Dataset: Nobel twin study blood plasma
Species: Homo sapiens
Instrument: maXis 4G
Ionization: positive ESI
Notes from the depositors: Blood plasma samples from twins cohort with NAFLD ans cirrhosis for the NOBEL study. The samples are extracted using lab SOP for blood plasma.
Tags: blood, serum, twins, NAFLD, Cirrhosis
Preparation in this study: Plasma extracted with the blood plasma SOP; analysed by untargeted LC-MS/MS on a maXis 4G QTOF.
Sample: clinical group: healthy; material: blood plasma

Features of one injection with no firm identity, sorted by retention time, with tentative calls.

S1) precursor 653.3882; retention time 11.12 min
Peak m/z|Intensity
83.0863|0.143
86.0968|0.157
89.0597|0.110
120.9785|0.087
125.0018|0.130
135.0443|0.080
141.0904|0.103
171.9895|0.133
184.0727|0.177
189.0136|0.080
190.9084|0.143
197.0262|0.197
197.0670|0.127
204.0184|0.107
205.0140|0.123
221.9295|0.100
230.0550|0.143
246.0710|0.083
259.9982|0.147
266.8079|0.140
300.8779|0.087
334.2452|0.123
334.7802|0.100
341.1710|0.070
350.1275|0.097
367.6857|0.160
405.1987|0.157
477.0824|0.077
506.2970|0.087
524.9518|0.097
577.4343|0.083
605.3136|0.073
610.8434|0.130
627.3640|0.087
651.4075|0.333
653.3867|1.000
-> No confident match or formula.

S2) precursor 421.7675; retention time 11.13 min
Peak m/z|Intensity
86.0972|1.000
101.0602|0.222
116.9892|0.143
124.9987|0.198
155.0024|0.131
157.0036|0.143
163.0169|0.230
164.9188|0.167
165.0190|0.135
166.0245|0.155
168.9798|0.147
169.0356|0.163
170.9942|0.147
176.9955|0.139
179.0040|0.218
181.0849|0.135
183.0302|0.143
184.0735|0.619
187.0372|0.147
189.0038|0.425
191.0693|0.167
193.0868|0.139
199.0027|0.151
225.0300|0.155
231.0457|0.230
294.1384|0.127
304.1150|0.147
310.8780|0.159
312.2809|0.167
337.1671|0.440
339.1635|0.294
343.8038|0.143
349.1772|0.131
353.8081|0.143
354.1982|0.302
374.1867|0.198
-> Unknown.

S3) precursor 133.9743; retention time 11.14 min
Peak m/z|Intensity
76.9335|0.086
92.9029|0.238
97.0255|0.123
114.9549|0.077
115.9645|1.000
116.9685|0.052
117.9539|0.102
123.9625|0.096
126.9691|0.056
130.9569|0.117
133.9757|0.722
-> Reads as inorganic or metal-containing ion.
